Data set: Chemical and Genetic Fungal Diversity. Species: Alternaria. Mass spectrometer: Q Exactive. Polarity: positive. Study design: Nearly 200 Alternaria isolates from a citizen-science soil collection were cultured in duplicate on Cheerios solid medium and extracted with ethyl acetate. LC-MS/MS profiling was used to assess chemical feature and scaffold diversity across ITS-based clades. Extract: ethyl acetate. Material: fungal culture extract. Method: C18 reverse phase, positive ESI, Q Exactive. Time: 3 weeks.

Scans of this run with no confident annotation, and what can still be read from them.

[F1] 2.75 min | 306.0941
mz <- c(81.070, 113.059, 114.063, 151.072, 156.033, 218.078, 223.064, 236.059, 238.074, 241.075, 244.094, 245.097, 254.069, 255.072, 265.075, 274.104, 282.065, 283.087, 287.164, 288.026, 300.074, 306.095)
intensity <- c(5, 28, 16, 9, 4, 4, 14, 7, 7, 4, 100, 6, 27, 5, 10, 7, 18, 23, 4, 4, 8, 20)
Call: Tentative composition C13H17NNaO6+. Estimated probability 0.59.
Assigned peaks: 81.070 = C6H9+; 113.059 = C6H9O2+; 151.072 = C7H12NaO2+; 244.094 = C12H15NNaO3+; 306.095 = precursor

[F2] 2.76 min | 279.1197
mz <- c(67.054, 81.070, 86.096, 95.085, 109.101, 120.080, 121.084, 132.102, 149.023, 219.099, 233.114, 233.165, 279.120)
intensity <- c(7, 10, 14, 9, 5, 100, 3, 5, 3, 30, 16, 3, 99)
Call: Precursor loses CH2O2 to 233.114, C2H4O2 to 219.099. Low-mass fragments fit 120.080 C8H10N+, 95.085 C7H11+, 86.096 C5H12N+, 81.070 C6H9+, 67.054 C5H7+. Often a marker: 120.080 (phenylalanine immonium); isomers are possible.

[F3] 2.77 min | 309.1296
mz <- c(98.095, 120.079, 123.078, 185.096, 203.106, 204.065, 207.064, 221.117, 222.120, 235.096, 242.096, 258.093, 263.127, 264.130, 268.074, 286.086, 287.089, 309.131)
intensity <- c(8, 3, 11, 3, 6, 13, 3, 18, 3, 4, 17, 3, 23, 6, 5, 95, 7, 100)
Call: Tentative composition C14H22NaO6+. This spectrum alone may not be enough to confirm it.

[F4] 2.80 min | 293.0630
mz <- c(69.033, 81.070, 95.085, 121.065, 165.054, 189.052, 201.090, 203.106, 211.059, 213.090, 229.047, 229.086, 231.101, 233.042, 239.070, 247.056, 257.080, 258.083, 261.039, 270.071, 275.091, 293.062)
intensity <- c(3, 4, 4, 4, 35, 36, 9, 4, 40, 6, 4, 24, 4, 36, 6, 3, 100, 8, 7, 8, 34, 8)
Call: Tentative composition C12H14NaO7+.

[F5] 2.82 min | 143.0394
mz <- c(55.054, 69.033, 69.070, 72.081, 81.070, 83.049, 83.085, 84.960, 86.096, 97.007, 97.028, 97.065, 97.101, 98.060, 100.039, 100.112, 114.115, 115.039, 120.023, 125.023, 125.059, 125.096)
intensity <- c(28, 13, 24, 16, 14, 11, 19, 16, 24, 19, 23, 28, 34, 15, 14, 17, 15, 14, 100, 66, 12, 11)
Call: Low-mass fragments fit 98.060 C5H8NO+, 97.065 C6H9O+, 83.049 C5H7O+, 81.070 C6H9+, 69.070 C5H9+, 69.033 C4H5O+.

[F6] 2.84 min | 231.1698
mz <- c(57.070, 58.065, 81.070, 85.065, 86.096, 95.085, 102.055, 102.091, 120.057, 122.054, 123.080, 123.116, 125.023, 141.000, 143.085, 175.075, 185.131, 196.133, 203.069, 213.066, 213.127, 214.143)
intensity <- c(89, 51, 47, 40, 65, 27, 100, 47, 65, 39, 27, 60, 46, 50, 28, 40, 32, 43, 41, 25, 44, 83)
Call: Tentative composition C11H23N2O3+. Estimated probability 0.81.
Assigned peaks: 57.070 = C4H9+; 58.065 = C3H8N+; 81.070 = C6H9+; 85.065 = C5H9O+; 86.096 = C5H12N+; 95.085 = C7H11+; 102.055 = C4H8NO2+; 102.091 = C5H12NO+; 120.057 = C8H8O+•; 123.080 = C8H11O+; 123.116 = C9H15+; 125.023 = C6H5O3+; 196.133 = C11H18NO2+; 214.143 = C11H20NO3+

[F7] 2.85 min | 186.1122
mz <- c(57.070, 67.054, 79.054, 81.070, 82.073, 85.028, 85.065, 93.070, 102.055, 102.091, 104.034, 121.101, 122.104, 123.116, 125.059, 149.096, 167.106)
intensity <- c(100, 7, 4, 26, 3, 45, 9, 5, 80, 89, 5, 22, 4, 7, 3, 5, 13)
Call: Ion C9H16NO3+, likely [M+H]+ of C9H15NO3; structure open. Estimated probability 0.83.
Ranked candidates for C9H15NO3 [M+H]+: 0.07 CC(=O)CC(=O)NC(=O)CC(C)C (in silico); 0.06 2-methyl-N-(3-oxobutanoyl)butanamide, CCC(C)C(=O)NC(=O)CC(C)=O; 0.04 N-(3-oxobutanoyl)pentanamide, CCCCC(=O)NC(=O)CC(C)=O; 0.83 not listed
Assigned peaks: 57.070 = C4H9+; 67.054 = C5H7+; 79.054 = C6H7+; 81.070 = C6H9+; 85.028 = C4H5O2+; 85.065 = C5H9O+; 93.070 = C7H9+; 102.055 = C4H8NO2+; 102.091 = C5H12NO+; 104.034 = C3H6NO3+

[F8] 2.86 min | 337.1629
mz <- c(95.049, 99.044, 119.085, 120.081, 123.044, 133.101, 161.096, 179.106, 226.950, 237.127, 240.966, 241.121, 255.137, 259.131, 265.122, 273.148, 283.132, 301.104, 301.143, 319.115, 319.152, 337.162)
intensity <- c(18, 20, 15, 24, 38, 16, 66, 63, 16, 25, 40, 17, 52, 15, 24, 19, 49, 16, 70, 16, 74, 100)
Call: Precursor loses H2O to 319.152, 2 H2O to 301.143, 3 H2O to 283.132, CH2O2 + H2O to 273.148. Low-mass fragments fit 133.101 C10H13+, 123.044 C7H7O2+, 120.081 C8H10N+, 119.085 C9H11+, 99.044 C5H7O2+, 95.049 C6H7O+. Often a marker: 120.081 (phenylalanine immonium); isomers are possible.
